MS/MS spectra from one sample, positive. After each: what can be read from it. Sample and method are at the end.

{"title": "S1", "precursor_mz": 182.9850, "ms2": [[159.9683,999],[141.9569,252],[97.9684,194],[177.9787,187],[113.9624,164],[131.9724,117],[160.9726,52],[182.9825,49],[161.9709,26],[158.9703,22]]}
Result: Reads as inorganic or metal-containing ion. Elutes at 10.0 min.

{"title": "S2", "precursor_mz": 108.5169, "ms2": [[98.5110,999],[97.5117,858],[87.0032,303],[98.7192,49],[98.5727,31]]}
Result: Reads as inorganic or metal-containing ion. A better scan would help confirm this. Elutes at 10.0 min.

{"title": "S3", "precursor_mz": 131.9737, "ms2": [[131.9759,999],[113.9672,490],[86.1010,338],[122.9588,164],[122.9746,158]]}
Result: Reads as inorganic or metal-containing ion. Elutes at 10.0 min.

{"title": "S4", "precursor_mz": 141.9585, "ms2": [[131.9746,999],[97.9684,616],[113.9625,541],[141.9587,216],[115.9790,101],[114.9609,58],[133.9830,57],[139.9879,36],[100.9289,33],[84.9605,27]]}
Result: Reads as inorganic or metal-containing ion. Elutes at 10.0 min.

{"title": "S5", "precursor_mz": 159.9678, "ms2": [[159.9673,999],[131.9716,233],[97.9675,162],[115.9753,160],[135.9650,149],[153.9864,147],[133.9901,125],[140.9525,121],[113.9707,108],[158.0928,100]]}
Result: Reads as inorganic or metal-containing ion. A better scan would help confirm this. Elutes at 10.0 min.

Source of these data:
Organism or sample type: Homo sapiens
Acquired on: maXis
Preparation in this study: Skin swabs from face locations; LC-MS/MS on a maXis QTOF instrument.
Sample: treatment: Colgate facial cleanser; time: day 1, 8 hours after first use; material: facial skin swab
Study: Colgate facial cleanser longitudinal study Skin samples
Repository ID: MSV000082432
